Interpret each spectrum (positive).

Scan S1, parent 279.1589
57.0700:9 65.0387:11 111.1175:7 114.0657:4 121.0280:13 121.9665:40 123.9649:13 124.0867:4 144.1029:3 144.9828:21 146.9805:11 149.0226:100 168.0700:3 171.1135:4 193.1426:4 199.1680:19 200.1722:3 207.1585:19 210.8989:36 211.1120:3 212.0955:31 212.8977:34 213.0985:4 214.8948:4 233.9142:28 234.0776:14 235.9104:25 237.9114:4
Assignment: Low-mass fragments fit 121.0280 C7H5O2+, 65.0387 C5H5+, 57.0700 C4H9+. Eluted at 56 s.

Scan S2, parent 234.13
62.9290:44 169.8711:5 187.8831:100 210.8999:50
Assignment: Likely inorganic or metal-containing ion. Eluted at 186 s.

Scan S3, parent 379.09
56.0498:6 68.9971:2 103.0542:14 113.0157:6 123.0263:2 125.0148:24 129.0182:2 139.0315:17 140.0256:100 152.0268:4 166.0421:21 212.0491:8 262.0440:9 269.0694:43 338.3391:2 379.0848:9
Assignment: Low-mass fragments fit 103.0542 C8H7+, 56.0498 C3H6N+. Eluted at 215 s.

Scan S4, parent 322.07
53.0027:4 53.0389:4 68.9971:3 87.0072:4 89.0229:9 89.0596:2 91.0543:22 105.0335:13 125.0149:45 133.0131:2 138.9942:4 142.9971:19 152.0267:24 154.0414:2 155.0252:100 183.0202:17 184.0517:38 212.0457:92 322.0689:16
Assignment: Low-mass fragments fit 142.9971 C5H3O5+, 91.0543 C7H7+, 89.0229 C3H5O3+. Eluted at 219 s.

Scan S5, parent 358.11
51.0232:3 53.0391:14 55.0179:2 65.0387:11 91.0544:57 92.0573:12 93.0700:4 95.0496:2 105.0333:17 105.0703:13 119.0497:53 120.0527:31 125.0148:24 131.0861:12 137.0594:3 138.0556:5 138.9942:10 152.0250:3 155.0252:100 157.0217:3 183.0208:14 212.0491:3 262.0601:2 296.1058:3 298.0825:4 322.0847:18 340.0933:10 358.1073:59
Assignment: Low-mass fragments fit 131.0861 C10H11+, 105.0703 C8H9+, 91.0544 C7H7+, 65.0387 C5H5+, 53.0391 C4H5+. Eluted at 235 s.

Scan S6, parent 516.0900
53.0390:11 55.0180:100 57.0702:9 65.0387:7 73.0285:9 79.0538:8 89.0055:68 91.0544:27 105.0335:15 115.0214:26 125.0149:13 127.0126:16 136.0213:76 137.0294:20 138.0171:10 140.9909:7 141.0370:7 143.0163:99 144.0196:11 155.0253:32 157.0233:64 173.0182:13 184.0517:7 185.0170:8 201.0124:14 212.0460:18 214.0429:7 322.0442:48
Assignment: Low-mass fragments fit 91.0544 C7H7+, 79.0538 C6H7+, 73.0285 C3H5O2+, 65.0387 C5H5+, 57.0702 C4H9+, 55.0180 C3H3O+, 53.0390 C4H5+. Eluted at 242 s.

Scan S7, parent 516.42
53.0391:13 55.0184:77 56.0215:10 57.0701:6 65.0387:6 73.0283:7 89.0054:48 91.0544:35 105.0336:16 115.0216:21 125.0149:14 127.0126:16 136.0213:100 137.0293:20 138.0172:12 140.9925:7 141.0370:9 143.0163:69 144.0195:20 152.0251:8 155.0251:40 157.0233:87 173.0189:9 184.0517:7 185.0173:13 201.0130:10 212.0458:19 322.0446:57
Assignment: Low-mass fragments fit 91.0544 C7H7+, 73.0283 C3H5O2+, 65.0387 C5H5+, 57.0701 C4H9+, 55.0184 C3H3O+, 53.0391 C4H5+. Eluted at 244 s.

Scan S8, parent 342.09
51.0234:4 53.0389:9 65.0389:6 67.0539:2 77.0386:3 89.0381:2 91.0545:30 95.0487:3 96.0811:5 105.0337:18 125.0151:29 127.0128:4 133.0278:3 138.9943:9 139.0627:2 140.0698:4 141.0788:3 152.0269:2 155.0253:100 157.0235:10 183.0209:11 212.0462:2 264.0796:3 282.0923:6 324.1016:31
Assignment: Low-mass fragments fit 91.0545 C7H7+, 65.0389 C5H5+, 53.0389 C4H5+. Eluted at 252 s.

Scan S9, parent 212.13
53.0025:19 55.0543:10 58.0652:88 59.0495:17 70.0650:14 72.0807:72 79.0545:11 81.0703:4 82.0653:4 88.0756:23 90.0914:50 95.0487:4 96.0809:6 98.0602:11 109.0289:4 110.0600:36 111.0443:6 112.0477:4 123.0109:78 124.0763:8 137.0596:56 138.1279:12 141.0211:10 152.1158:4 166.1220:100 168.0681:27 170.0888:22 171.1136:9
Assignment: Low-mass fragments fit 138.1279 C9H16N+, 124.0763 C7H10NO+, 111.0443 C6H7O2+, 110.0600 C6H8NO+, 98.0602 C5H8NO+, 96.0809 C6H10N+, 90.0914 C4H12NO+, 88.0756 C4H10NO+, 79.0545 C6H7+, 72.0807 C4H10N+, 59.0495 C3H7O+, 58.0652 C3H8N+, 55.0543 C4H7+. Eluted at 253 s.

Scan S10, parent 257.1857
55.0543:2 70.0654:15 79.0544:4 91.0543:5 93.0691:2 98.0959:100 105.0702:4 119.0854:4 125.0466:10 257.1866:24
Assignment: Low-mass fragments fit 91.0543 C7H7+, 70.0654 C4H8N+. Eluted at 256 s.

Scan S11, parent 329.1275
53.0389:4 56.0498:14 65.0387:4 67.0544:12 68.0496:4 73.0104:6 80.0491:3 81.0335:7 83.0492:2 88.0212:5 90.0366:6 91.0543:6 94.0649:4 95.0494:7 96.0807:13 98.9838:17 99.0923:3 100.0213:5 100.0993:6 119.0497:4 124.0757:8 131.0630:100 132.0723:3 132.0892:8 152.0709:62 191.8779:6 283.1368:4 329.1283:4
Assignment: Low-mass fragments fit 152.0709 C8H10NO2+, 124.0757 C7H10NO+, 96.0807 C6H10N+, 95.0494 C6H7O+, 91.0543 C7H7+, 81.0335 C5H5O+, 67.0544 C5H7+, 56.0498 C3H6N+. Eluted at 258 s.

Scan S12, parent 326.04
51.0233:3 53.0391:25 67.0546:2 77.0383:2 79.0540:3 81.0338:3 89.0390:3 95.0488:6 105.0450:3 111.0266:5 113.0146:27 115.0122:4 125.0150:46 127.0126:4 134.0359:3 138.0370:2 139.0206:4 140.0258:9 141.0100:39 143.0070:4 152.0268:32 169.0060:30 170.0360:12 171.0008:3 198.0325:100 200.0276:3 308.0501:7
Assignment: Low-mass fragments fit 95.0488 C6H7O+, 53.0391 C4H5+. Eluted at 264 s.

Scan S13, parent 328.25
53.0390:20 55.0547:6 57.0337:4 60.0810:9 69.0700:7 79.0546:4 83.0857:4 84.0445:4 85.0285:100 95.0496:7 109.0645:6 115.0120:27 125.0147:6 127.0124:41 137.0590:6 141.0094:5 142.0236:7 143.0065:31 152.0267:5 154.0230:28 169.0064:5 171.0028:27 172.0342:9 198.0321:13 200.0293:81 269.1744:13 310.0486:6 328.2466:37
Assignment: Low-mass fragments fit 109.0645 C7H9O+, 95.0496 C6H7O+, 85.0285 C4H5O2+, 69.0700 C5H9+, 60.0810 C3H10N+, 55.0547 C4H7+, 53.0390 C4H5+. Eluted at 265 s.

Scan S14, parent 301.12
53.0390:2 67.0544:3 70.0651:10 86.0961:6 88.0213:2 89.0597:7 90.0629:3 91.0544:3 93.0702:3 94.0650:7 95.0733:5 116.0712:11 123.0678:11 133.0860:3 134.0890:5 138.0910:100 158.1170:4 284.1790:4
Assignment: Low-mass fragments fit 138.0910 C8H12NO+, 116.0712 C5H10NO2+, 94.0650 C6H8N+, 89.0597 C4H9O2+, 86.0961 C5H12N+, 70.0651 C4H8N+. Eluted at 270 s.

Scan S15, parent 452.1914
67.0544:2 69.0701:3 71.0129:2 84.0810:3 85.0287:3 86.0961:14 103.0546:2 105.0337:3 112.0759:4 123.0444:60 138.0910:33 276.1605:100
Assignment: Low-mass fragments fit 138.0910 C8H12NO+, 123.0444 C7H7O2+, 86.0961 C5H12N+. Eluted at 272 s.

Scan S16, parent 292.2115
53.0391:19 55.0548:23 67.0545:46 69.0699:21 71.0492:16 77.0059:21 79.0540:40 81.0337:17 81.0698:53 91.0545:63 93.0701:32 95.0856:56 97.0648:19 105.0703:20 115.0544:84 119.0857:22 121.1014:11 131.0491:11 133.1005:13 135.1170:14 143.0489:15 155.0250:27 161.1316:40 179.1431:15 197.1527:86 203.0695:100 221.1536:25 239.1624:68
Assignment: Low-mass fragments fit 121.1014 C9H13+, 105.0703 C8H9+, 93.0701 C7H9+, 91.0545 C7H7+, 81.0698 C6H9+, 81.0337 C5H5O+, 79.0540 C6H7+, 71.0492 C4H7O+, 69.0699 C5H9+, 67.0545 C5H7+, 53.0391 C4H5+. Eluted at 273 s.

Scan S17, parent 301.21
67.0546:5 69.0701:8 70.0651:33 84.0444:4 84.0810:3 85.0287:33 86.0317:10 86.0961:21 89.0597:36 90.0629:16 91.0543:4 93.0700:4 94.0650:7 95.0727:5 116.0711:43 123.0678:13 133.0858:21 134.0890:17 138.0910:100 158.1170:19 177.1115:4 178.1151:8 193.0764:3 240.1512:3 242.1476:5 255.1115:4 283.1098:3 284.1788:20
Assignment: Low-mass fragments fit 138.0910 C8H12NO+, 133.0858 C6H13O3+, 94.0650 C6H8N+, 89.0597 C4H9O2+, 86.0961 C5H12N+, 85.0287 C4H5O2+, 70.0651 C4H8N+, 69.0701 C5H9+, 67.0546 C5H7+. Eluted at 274 s.

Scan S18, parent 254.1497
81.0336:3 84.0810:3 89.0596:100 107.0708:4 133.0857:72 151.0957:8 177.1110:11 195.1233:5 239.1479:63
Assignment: Low-mass fragments fit 133.0857 C6H13O3+, 89.0596 C4H9O2+. Eluted at 275 s.

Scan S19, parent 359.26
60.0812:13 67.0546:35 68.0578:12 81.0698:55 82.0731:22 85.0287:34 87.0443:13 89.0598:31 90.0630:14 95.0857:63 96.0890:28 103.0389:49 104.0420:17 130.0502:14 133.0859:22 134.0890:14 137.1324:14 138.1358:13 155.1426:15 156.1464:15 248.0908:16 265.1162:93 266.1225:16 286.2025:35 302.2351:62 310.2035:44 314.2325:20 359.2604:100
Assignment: Low-mass fragments fit 137.1324 C10H17+, 133.0859 C6H13O3+, 130.0502 C5H8NO3+, 103.0389 C4H7O3+, 95.0857 C7H11+, 89.0598 C4H9O2+, 87.0443 C4H7O2+, 85.0287 C4H5O2+, 81.0698 C6H9+, 67.0546 C5H7+, 60.0812 C3H10N+. Eluted at 276 s.

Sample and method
Organism: Homo sapiens
Mass spectrometer: Q Exactive
Study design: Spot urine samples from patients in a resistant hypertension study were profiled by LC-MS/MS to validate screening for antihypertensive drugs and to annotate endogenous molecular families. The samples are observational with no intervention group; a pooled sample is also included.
Extract: chloroform/methanol/water (1:3:1)
Smoking: NonSmoker
Material: urine
Method: pHILIC, Q Exactive, positive mode MS/MS
Clinical group: resistant hypertension patients
Dataset: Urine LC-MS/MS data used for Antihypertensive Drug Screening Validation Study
